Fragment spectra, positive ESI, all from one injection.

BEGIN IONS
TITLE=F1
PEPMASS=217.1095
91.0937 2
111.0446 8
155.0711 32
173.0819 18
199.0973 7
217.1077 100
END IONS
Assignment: Low-mass fragments fit 173.0819 C8H13O4+, 155.0711 C8H11O3+, 111.0446 C6H7O2+. No formula scored well. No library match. tR 0.7 min.

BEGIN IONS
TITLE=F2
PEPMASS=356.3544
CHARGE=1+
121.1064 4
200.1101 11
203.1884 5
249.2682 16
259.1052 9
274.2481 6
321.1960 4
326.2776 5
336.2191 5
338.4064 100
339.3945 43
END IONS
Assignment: Ion formula C22H46NO2+; adduct and structure open. This scan alone may not settle the call. Much of the strong signal is not assigned to this ion. tR 0.9 min.

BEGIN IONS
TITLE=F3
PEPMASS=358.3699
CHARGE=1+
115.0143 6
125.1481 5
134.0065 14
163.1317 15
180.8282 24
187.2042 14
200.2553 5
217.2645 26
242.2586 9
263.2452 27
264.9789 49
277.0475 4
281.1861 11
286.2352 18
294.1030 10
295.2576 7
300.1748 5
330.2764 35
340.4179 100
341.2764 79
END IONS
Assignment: Ion formula C22H48NO2+; adduct and structure open. This scan alone may not settle the call. Much of the strong signal is not assigned to this ion. tR 0.5 min.

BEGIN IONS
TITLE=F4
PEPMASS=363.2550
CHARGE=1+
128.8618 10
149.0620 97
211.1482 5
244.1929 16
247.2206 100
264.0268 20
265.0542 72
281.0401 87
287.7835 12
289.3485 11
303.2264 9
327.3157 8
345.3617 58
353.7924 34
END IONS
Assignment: Best ion formula, uncertain: C22H35O4+. This scan alone may not settle the call. Much of the strong signal is not assigned to this ion. tR 1.0 min.

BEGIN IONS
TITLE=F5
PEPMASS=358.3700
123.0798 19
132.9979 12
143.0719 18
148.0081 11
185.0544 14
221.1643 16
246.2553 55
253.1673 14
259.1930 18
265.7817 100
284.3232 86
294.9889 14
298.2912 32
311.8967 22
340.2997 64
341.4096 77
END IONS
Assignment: Best ion formula, uncertain: C22H48NO2+. This scan alone may not settle the call. Much of the strong signal is not assigned to this ion. tR 0.8 min.

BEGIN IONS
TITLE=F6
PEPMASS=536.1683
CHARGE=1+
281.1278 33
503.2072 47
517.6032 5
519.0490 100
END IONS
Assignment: Likely siloxane background ion. This scan alone may not settle the call. tR 0.5 min.

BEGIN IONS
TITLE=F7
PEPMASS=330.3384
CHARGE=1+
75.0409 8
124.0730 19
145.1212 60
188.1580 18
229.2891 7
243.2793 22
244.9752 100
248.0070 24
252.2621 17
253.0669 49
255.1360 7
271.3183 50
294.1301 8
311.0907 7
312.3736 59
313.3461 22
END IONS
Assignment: Best ion formula, uncertain: C20H44NO2+. Much of the strong signal is not assigned to this ion. tR 0.4 min.

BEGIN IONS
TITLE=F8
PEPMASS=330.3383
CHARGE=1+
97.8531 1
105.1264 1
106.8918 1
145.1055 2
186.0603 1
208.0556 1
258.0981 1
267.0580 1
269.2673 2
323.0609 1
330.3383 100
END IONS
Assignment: Best ion formula, uncertain: C20H44NO2+. tR 0.6 min.

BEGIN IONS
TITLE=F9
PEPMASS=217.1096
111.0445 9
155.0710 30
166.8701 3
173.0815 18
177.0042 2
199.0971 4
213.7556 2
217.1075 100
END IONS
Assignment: Low-mass fragments fit 173.0815 C8H13O4+, 155.0710 C8H11O3+. No formula scored well. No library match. tR 0.8 min.

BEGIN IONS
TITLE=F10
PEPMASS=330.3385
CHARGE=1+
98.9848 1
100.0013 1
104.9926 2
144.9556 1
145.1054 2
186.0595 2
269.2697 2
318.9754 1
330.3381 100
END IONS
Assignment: Ion formula C20H44NO2+; adduct and structure open. This scan alone may not settle the call. tR 1.0 min.

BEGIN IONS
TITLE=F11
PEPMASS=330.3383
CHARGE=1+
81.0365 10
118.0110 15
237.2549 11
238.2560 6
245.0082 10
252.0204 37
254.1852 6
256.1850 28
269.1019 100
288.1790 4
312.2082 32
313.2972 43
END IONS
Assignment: Best ion formula, uncertain: C20H44NO2+. Much of the strong signal is not assigned to this ion. tR 0.6 min.

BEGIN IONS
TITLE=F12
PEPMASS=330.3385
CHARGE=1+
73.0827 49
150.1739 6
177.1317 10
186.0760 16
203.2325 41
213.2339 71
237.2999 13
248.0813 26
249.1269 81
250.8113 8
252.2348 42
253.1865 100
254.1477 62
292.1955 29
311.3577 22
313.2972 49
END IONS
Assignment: Best ion formula, uncertain: C20H44NO2+. This scan alone may not settle the call. Much of the strong signal is not assigned to this ion. tR 1.0 min.

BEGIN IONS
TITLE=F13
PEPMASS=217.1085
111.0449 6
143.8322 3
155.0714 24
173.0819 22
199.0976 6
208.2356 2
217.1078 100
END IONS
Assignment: Neutral losses: H2O to 199.0976. Ranked ion formulas (unconfirmed): C10H17O5+ (82% of fragment height). If right, neutral C10H16O5, [M+H]+. Under C10H17O5+: fragments: 199.0976 C10H15O4+, 173.0819 C8H13O4+, 155.0714 C8H11O3+, 111.0449 C6H7O2+. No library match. tR 1.0 min.

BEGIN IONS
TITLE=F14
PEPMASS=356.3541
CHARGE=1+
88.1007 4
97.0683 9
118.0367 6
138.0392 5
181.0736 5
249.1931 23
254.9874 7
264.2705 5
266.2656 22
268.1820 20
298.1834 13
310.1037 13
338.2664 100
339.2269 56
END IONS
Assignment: Best ion formula, uncertain: C22H46NO2+. Much of the strong signal is not assigned to this ion. tR 0.4 min.

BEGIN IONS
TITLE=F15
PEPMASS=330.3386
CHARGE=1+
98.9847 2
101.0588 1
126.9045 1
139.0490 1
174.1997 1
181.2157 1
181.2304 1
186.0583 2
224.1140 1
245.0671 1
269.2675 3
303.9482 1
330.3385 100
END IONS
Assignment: Best ion formula, uncertain: C20H44NO2+. This scan alone may not settle the call. tR 0.8 min.

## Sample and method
Source: Homo sapiens
MS platform: LTQ Orbitrap Velos
This injection: strain: HEK293T; material: cells; time: 48 h; treatment: viral protein NSP5 C145A mutant plasmid
Title: A global lipid map reveals host dependency factors conserved across SARS-CoV-2 variants
